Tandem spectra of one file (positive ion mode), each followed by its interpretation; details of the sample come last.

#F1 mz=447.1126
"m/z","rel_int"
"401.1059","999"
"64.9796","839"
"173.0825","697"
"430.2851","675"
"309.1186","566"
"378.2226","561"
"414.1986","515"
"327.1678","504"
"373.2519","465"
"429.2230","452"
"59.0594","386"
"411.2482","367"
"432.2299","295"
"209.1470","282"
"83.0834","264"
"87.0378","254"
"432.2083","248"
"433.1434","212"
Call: Mass differences fit CH2O2 to 401.1059. Fragments with one fitting formula: 59.0594 C2H7N2+. Candidate ion formulas, none certain: C22H24ClN2O4S+ (48% of fragment height). Elutes at 1.9 min.

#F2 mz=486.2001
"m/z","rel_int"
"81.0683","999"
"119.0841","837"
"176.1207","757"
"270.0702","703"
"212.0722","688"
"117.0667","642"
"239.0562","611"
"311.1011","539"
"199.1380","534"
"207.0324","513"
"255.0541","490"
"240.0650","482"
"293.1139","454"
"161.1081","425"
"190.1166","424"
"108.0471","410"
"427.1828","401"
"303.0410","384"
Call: Ion formula probably C28H28N3O5+. This scan alone may not settle the call. (p = 0.74). Elutes at 2.0 min.
Assigned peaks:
311.1011: C17H15N2O4+
240.0650: C14H10NO3+
190.1166: C7H16N3O3+
161.1081: C10H13N2+
119.0841: C9H11+
117.0667: C4H9N2O2+
81.0683: C6H9+
Chance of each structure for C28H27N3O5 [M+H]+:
12% COc1cc(C2c3cccnc3C(=O)N3CC(Cc4ccccc4)N(C(C)=O)CC23)cc2c1OCO2
5% COc1cc(C2c3cnccc3C(=O)N3CC(Cc4ccccc4)N(C(C)=O)CC23)cc2c1OCO2
5% COc1cc(C2c3ncccc3C(=O)N3CC(Cc4ccccc4)N(C(C)=O)CC23)cc2c1OCO2
78% not listed

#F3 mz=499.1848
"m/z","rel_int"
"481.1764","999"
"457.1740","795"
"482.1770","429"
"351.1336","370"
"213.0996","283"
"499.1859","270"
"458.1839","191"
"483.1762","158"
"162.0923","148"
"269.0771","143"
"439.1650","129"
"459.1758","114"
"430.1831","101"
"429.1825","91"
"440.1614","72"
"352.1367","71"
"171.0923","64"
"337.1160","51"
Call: Mass differences fit H2O to 481.1764, C2H2O to 457.1740, C2H4O2 to 439.1650. Candidate ion formulas, none certain: C21H31N4O8S+ (88% of fragment height). Elutes at 2.1 min.

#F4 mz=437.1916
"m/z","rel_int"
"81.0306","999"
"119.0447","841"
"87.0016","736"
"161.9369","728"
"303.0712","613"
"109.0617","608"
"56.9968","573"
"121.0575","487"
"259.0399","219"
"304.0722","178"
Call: Ion formula probably C24H30NaO6+. This ion alone may not settle the call. Elutes at 2.1 min.

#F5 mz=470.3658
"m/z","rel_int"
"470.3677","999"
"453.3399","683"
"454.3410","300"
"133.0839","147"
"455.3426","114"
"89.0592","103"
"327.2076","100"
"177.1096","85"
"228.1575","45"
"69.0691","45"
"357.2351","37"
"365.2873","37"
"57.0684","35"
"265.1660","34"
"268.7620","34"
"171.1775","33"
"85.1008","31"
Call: [M+NH4]+ of C23H48O8; best candidate, uncertain: CCCCCCCCCOCCOCCOCCOCCOCCOCCOCCO. This scan alone may not settle the call. (p = 0.50). Elutes at 2.2 min.
Assigned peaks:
470.3677: precursor
453.3399: C23H49O8+ (NH3 lost)
365.2873: C19H41O6+
228.1575: C12H22NO3+
133.0839: C6H13O3+
89.0592: C4H9O2+
85.1008: C6H13+
69.0691: C5H9+
57.0684: C4H9+
Chance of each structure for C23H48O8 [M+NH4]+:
50% CCCCCCCCCOCCOCCOCCOCCOCCOCCOCCO
50% not listed

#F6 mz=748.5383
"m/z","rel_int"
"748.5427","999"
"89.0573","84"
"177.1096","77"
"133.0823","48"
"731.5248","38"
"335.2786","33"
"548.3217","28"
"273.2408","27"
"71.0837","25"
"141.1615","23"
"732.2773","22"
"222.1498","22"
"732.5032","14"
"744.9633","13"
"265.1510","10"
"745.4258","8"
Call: Ion formula probably C36H78NO14+. Elutes at 2.3 min.

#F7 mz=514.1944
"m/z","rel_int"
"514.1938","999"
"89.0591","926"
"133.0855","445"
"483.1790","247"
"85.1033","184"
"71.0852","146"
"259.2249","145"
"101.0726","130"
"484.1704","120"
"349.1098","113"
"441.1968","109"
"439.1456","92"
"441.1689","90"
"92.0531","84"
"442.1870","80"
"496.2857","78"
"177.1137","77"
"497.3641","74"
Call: Fragments with one fitting formula: 89.0591 C4H9O2+, 71.0852 C5H11+. Often a marker: 89.0591 (polyethylene glycol unit); isomers are possible. Elutes at 2.2 min.

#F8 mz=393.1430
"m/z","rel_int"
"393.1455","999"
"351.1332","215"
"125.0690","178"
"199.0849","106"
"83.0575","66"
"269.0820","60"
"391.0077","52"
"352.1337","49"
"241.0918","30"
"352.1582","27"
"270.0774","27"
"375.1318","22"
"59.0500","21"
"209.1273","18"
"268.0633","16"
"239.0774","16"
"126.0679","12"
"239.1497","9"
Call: Mass differences fit H2O to 375.1318, C2H2O to 351.1332. Fragments with one fitting formula: 59.0500 C3H7O+. Candidate ion formulas, none certain: C17H26N2NaO5S+ (89% of fragment height). Elutes at 2.0 min.

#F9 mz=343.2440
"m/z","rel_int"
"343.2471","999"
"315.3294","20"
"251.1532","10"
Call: Composition C17H36NaO5+; not identified further. This ion alone may not settle the call. Elutes at 2.3 min.

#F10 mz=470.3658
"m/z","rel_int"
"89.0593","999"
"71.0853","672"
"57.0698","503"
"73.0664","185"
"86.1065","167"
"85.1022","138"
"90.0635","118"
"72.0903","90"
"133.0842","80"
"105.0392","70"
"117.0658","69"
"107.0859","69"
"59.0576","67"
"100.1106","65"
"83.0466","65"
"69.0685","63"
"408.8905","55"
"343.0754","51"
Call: Tentatively CCCCCCCCCOCCOCCOCCOCCOCCOCCOCCO or a related isomer (C23H48O8, [M+NH4]+). (p = 0.52). Elutes at 2.2 min.
Assigned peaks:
133.0842: C6H13O3+
107.0859: C8H11+
89.0593: C4H9O2+
85.1022: C6H13+
71.0853: C5H11+
69.0685: C5H9+
57.0698: C4H9+
Chance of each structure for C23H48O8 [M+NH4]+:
41% CCCCCCCCCOCCOCCOCCOCCOCCOCCOCCO
3% CCC(C)CCCCCOCCOCCOCCOCCOCCOCCOCCO (in silico)
3% CC(C)CCCCCCOCCOCCOCCOCCOCCOCCOCCO (in silico)
53% not listed

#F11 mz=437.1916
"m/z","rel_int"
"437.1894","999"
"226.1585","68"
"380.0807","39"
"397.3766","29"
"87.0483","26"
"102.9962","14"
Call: Ion formula probably C24H30NaO6+. This ion alone may not settle the call. Elutes at 2.2 min.

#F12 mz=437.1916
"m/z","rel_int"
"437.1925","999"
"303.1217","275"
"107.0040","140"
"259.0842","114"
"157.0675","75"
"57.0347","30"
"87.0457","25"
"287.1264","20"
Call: Ion formula probably C24H30NaO6+. This ion alone may not settle the call. Elutes at 2.1 min.

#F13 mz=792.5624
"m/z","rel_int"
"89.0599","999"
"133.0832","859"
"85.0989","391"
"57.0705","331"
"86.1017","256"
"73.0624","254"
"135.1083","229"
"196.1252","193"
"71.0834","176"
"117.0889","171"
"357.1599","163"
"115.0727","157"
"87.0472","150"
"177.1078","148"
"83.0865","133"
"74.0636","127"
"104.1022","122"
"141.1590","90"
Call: Ion formula probably C38H82NO15+. This scan alone may not settle the call. Some main peaks are unassigned, so the spectrum may be mixed. Elutes at 2.3 min.

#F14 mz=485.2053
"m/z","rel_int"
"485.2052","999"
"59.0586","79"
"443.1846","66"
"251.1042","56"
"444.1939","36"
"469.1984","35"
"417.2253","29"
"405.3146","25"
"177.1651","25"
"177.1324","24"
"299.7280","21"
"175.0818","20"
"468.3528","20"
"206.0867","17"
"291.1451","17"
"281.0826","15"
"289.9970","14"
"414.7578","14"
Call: Fragments with one fitting formula: 59.0586 C2H7N2+. Candidate ion formulas, none certain: C19H38N2O8PS+ (68% of fragment height). Elutes at 2.3 min.

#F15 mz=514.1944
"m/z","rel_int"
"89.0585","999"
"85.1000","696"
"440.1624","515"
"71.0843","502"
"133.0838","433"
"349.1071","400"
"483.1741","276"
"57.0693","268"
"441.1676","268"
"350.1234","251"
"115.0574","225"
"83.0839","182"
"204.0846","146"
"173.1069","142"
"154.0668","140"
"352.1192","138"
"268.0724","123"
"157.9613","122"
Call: Fragments with one fitting formula: 89.0585 C4H9O2+, 85.1000 C6H13+, 83.0839 C6H11+, 71.0843 C5H11+, 57.0693 C4H9+. Often a marker: 89.0585 (polyethylene glycol unit); isomers are possible. Elutes at 2.2 min.

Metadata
Source: Antarctic bacteria
Mass spectrometer: Agilent QTOF
Treatment: sodium nitroprusside (SNP)
Project: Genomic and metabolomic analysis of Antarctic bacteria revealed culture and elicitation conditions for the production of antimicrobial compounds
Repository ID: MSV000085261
